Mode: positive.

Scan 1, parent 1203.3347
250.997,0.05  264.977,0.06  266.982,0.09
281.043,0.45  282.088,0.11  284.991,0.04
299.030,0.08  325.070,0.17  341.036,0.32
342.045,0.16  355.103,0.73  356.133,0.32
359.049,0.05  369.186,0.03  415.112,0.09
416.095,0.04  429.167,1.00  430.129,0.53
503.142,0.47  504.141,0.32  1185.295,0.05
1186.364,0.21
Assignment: Likely siloxane background ion. A better scan would help confirm this. Estimated probability 0.93. RT 69.5 min.

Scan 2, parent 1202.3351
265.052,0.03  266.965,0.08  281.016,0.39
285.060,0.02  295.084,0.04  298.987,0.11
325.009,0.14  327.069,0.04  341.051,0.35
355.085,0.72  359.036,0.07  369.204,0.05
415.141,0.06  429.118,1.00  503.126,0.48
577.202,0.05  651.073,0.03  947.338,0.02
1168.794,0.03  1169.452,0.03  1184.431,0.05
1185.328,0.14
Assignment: Likely siloxane background ion. A better scan would help confirm this. Estimated probability 0.93. RT 69.5 min.

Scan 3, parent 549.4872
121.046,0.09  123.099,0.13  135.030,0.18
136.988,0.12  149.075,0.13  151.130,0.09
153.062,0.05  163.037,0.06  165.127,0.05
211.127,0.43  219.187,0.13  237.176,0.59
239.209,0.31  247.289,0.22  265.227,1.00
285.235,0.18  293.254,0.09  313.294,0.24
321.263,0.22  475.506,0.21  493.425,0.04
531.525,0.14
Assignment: The ion is C35H65O4+. A better scan would help confirm this. RT 69.6 min.

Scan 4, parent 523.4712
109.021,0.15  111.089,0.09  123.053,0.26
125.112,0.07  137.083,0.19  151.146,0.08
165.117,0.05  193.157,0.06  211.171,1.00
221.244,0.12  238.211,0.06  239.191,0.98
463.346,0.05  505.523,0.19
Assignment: The ion is C33H63O4+. A better scan would help confirm this. RT 69.6 min.

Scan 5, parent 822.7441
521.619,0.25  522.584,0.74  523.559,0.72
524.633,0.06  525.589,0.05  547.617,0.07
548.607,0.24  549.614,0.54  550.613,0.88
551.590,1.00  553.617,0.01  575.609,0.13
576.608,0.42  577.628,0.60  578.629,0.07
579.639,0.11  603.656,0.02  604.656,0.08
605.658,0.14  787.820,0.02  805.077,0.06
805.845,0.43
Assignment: Best ion formula, uncertain: C51H98NO6+. The selected precursor is its M+2 isotope peak. RT 69.6 min.

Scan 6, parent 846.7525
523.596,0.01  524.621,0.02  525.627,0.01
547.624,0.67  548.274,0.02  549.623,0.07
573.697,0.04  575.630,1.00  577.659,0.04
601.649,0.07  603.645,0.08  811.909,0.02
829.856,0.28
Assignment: Best ion formula, uncertain: C53H100NO6+. RT 69.6 min.

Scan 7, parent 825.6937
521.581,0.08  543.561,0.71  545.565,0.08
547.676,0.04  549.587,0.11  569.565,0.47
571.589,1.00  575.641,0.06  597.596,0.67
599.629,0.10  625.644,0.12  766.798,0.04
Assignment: The ion is C51H94NaO6+. A better scan would help confirm this. RT 69.7 min.

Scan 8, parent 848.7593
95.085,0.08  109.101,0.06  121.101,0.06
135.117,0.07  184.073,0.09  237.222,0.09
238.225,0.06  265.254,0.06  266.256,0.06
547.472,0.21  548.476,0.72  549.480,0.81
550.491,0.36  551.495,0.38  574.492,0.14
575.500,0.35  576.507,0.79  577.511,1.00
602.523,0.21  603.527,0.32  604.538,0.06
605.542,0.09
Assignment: Best ion formula, uncertain: C53H100NO6+. The selected precursor is its M+2 isotope peak. RT 69.7 min.

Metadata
Organism: Homo sapiens
MS platform: LTQ Orbitrap Velos
Time: 3 hours
Treatment: MERS-CoV expressing RFP infection
Method: lipidomics, positive mode
Material: Calu-3 2B4 cells
Data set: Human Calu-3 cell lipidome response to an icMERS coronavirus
